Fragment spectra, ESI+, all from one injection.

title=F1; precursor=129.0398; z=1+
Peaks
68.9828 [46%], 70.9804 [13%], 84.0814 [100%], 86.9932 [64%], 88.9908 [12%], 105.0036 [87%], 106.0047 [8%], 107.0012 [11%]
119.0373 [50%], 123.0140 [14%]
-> Likely magnesium adduct ion: MgC4H9O3+. Estimated probability 0.60. The spectrum may be mixed. Eluted at 71 s. Collision energy 40.

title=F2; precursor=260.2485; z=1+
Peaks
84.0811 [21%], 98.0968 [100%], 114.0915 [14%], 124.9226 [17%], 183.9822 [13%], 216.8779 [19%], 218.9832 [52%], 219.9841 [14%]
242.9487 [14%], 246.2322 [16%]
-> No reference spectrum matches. No formula scored well. The spectrum may be mixed. Eluted at 72 s. Collision energy 40.

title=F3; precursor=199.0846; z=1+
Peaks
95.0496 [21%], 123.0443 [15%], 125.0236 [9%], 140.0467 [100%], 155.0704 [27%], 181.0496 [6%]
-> Ion C7H16KN2O2+, likely [M+K]+ of C7H16N2O2; structure open. Another ion of the same compound would help confirm this. Estimated probability 0.88. The spectrum may be mixed. Eluted at 73 s. Collision energy 40.
Peaks:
  95.0496 C6H7O+
  140.0467 C5H11KNO+ (C2H5NO lost)

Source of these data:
Sample origin: Triticum aestivum
Acquired on: Thermo Q Exactive HF-X Orbitrap
Method: positive polarity, C18
Material: grain
Strain: Zhengmai 7698
Extract: 80% methanol
Sample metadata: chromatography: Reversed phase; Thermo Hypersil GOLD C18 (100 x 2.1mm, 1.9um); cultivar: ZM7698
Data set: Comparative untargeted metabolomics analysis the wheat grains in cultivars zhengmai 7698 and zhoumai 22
